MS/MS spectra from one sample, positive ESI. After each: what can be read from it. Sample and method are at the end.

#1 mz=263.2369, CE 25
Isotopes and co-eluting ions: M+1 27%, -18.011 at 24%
81.070   33% "C6H9+ loss of C12H22O"; 95.086   30% "C7H11+ loss of C11H20O"; 109.101   22% "C8H13+ loss of C10H18O"; 133.101   21% "C10H13+ loss of C8H18O"; 147.117   15% "C11H15+ loss of C7H16O"; 202.078   18%; 223.064   31%; 225.043   49%; 245.227   48% "C18H29+ loss of H2O"; 263.237   100% "precursor"
-> The ion is C18H31O+. tR 1532 s.

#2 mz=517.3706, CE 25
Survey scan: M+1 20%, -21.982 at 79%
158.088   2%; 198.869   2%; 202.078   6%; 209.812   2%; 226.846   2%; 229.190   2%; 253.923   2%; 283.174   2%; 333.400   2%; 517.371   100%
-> The ion is C26H54NaO8+. This ion alone may not settle the call. tR 1545 s.

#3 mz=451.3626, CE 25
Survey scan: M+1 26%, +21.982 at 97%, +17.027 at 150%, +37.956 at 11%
71.086   14% "C5H11+"; 85.101   15% "C6H13+"; 89.060   100%; 133.086   67%; 150.937   17%; 177.112   21%; 202.078   27%; 283.175   25% "C12H27O7+ loss of C12H24"; 308.783   12%; 451.364   40% "precursor"
-> C24H51O7+; most likely C24H50O7 as [M+H]+. No structure assigned. Class: Organooxygen compounds. tR 1551 s.
Candidates for C24H50O7 [M+H]+, with the chance of each: Hexaethylene glycol monododecyl ether, CCCCCCCCCCCCOCCOCCOCCOCCOCCOCCO: 0.28 | CCCCCCCCCCC(C)OCCOCCOCCOCCOCCOCCO (in silico): 0.06 | something else: 0.66

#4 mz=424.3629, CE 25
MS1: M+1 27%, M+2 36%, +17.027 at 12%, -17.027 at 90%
71.086   9% "C5H11+"; 89.060   40%; 133.086   42%; 177.112   10%; 202.078   20%; 239.149   17% "C10H23O6+ loss of C12H27N"; 365.194   8%; 407.337   100% "C22H47O6+ loss of NH3"; 408.341   18%; 424.365   9% "precursor"
-> [M+NH4]+ of C22H46O6; probably Laureth-5, CCCCCCCCCCCCOCCOCCOCCOCCOCCO or a near isomer. Class: Organooxygen compounds. tR 1552 s.
Candidates for C22H46O6 [M+NH4]+, with the chance of each: Laureth-5, CCCCCCCCCCCCOCCOCCOCCOCCOCCO: 0.77 | CCCCCCCCC(C)CCOCCOCCOCCOCCOCCO: 0.03 | something else: 0.20

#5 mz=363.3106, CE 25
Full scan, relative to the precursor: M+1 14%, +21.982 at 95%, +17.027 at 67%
71.086   27% "C5H11+"; 85.101   23% "C6H13+"; 89.060   100%; 89.933   15%; 133.086   49%; 177.112   13%; 195.123   40% "C8H19O5+ loss of C12H24"; 202.078   33%; 289.066   13%; 363.311   62% "precursor"
-> Tentatively 3,6,9,12-Tetraoxatetracosan-1-ol, CCCCCCCCCCCCOCCOCCOCCOCCO or a related isomer (C20H42O5, [M+H]+). Class: Organooxygen compounds. tR 1557 s.
Candidates for C20H42O5 [M+H]+, with the chance of each: 3,6,9,12-Tetraoxatetracosan-1-ol, CCCCCCCCCCCCOCCOCCOCCOCCO: 0.61 | 2-[2-[2-[2-(3-methylundecoxy)ethoxy]ethoxy]ethoxy]ethanol, CCCCCCCCC(C)CCOCCOCCOCCOCCO: 0.04 | something else: 0.35

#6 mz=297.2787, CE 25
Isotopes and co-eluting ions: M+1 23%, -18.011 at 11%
57.070   55% "C4H9+"; 71.086   64% "C5H11+"; 83.086   49% "C6H11+"; 95.086   85% "C7H11+"; 121.101   63% "C9H13+ loss of C10H24O2"; 135.117   71% "C10H15+ loss of C9H22O2"; 139.112   49% "C9H15O+ loss of C10H22O"; 202.078   100%; 261.258   78% "C19H33+ loss of 2 H2O"; 279.269   63% "C19H35O+ loss of H2O"
-> C19H37O2+; most likely C19H36O2 as [M+H]+. No structure assigned. tR 1566 s.

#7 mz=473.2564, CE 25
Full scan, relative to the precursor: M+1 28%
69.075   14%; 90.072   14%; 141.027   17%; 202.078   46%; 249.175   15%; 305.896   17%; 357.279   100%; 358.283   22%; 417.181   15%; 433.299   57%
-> The ion is C24H41O7S+. tR 1575 s.

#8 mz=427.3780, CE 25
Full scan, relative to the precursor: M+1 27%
71.086   26% "C5H11+"; 85.101   41% "C6H13+"; 101.060   36% "C5H9O2+"; 111.044   47% "C6H7O2+"; 129.055   65% "C6H9O3+"; 147.065   38% "C6H11O4+"; 149.045   51%; 167.055   100%; 202.078   28%; 269.211   43% "C16H29O3+ loss of C10H22O"
-> C26H51O4+; most likely C26H50O4 as [M+H]+. No structure assigned. Class: Fatty Acyls. tR 1585 s.
Candidates for C26H50O4 [M+H]+, with the chance of each: bis(8-methylnonyl) hexanedioate, CC(C)CCCCCCCOC(=O)CCCCC(=O)OCCCCCCCC(C)C: 0.13 | didecyl hexanedioate, CCCCCCCCCCOC(=O)CCCCC(=O)OCCCCCCCCCC: 0.05 | CC(C)CCCC(C)CCOC(=O)CCCCC(=O)OCCC(C)CCCC(C)C (in silico): 0.04 | bis(5-methyl-2-propan-2-ylhexyl) hexanedioate, CC(C)CCC(COC(=O)CCCCC(=O)OCC(CCC(C)C)C(C)C)C(C)C: 0.04 | bis(2-ethyloctyl) hexanedioate, CCCCCCC(CC)COC(=O)CCCCC(=O)OCC(CC)CCCCCC: 0.04 | something else: 0.70

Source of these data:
Organism: Homo sapiens
Acquired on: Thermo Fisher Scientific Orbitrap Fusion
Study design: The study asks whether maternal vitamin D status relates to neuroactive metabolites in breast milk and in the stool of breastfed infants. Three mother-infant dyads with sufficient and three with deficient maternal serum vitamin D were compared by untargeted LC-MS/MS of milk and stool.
Extract: methanol
Material: infant stool
Clinical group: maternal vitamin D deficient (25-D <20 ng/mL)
Sample: sample source: Infant Stool MS Ionization; chromatography: Reversed phase; Phenomenex Luna C18 (100 mm x 1 mm, 3-micron, 100 angstrom Pore)
Project: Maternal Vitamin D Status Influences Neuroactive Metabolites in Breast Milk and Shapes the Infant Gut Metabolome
